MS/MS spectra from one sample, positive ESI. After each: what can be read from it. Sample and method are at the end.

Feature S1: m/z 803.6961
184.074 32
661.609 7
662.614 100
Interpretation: Likely the lipid SM 41:0;O2 (C46H95N2O6P, [M+H]+). This scan alone may not settle the call. Confidence 0.84. It comes off at 508 s.
Annotated peaks: 184.074: C5H15NO4P+

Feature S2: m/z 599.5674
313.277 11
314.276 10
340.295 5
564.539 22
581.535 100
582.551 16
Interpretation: Tentative formulas, best first: C36H75N2O4+ 0.12. It comes off at 511 s.

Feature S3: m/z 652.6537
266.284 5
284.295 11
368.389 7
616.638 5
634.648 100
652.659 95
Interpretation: Likely the lipid Cer 42:0;O2 (C42H85NO3, [M+H]+). Confidence 0.76. It comes off at 515 s.
Annotated peaks: 266.284: C18H36N+ | 284.295: C18H38NO+ | 368.389: C24H50NO+ | 616.638: C42H82NO+ (2 H2O lost) | 634.648: C42H84NO2+ (H2O lost) | 652.659: C42H86NO3+ precursor

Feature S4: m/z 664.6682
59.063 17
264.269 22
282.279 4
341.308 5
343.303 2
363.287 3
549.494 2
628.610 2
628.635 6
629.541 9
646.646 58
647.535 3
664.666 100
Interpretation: Tentative formulas, best first: C47H86N+ 0.16. It comes off at 519 s.

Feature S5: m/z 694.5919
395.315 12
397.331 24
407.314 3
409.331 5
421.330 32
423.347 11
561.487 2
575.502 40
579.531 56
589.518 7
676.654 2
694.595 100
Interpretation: Composition C42H80NO6+; not identified further. Confidence 0.97. It comes off at 527 s.
Annotated peaks: 395.315: C24H43O4+ | 397.331: C24H45O4+ | 407.314: C25H43O4+ | 409.331: C25H45O4+ | 421.330: C26H45O4+ | 423.347: C26H47O4+ | 561.487: C36H65O4+ (C6H15NO2 lost) | 575.502: C37H67O4+ (C5H13NO2 lost) | 589.518: C38H69O4+ (C4H11NO2 lost) | 694.595: C42H80NO6+ precursor

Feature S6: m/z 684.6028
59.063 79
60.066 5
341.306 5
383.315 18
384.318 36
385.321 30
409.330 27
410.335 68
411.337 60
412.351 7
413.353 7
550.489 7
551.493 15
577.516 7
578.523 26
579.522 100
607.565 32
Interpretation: Composition C41H80NO6+; not identified further. Class: Glycerolipids. The selected precursor is its M+2 isotope peak. Confidence 0.90. It comes off at 535 s.

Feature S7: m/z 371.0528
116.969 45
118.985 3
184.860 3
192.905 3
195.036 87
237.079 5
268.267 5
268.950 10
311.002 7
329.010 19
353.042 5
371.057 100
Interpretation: Likely metal adduct ion. Confidence 0.78. It comes off at 539 s.

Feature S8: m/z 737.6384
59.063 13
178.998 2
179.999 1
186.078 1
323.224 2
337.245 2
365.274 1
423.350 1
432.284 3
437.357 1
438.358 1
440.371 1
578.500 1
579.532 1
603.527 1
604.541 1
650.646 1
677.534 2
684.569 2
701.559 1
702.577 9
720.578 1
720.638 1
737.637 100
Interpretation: Tentative composition C44H85N2O6+. This ion alone may not settle the call. It comes off at 547 s.

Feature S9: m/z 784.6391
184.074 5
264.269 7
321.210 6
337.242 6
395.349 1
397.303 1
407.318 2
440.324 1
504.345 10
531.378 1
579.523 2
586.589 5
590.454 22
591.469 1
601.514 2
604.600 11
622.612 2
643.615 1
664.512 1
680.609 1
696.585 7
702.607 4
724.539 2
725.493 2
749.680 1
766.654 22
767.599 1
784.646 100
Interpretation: Tentative composition C47H87NNaO6+. This ion alone may not settle the call. Confidence 0.78. It comes off at 561 s.
Annotated peaks: 184.074: C10H11NNaO+ | 395.349: C23H48NaO3+ | 407.318: C25H43O4+ | 601.514: C37H70NaO4+ (C10H17NO2 lost) | 622.612: C40H80NO3+ (C7H7NaO3 lost) | 784.646: C47H87NNaO6+ precursor

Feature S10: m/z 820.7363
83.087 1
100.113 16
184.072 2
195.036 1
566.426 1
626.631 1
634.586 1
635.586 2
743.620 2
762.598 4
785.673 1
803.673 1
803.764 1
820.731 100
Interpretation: By mass alone: 100.113 C6H14N+, 83.087 C6H11+. It comes off at 573 s.

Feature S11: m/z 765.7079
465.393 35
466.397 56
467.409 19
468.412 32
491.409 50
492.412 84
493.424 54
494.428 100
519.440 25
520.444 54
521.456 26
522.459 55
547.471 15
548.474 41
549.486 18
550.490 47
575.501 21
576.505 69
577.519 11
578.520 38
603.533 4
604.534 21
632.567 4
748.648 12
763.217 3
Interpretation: Tentative composition C47H93N2O5+. This ion alone may not settle the call. Much of the strong signal is not assigned to this ion. It comes off at 578 s.

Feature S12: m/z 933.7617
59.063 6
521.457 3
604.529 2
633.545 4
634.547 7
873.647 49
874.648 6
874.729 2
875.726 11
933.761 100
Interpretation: Composition C59H101N2O6+; not identified further. This ion alone may not settle the call. It comes off at 592 s.

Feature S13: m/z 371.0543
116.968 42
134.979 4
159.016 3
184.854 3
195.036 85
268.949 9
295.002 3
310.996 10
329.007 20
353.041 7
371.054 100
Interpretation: Likely metal adduct ion. Confidence 0.78. It comes off at 603 s.

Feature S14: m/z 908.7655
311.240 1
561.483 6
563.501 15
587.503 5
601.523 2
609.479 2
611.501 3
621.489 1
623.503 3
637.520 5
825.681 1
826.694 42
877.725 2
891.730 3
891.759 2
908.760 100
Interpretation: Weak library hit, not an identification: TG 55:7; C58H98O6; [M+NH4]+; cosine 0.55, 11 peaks. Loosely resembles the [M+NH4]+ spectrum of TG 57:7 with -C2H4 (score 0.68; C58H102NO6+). It comes off at 609 s.

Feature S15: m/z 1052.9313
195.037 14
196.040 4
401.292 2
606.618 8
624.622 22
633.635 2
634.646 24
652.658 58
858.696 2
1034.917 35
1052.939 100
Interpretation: Ion C64H124NO9+, likely [M+H]+ of C64H123NO9; structure open. The selected precursor is its M+2 isotope peak. Confidence 0.81. It comes off at 612 s.

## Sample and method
Sample origin: Mus musculus
Material: sciatic nerve
Genotype: db/+ heterozygote
Treatment: control diet
Time: 36 weeks of age
Strain: BL6 (C57BL/6J)
Method: QTOF positive mode
Project: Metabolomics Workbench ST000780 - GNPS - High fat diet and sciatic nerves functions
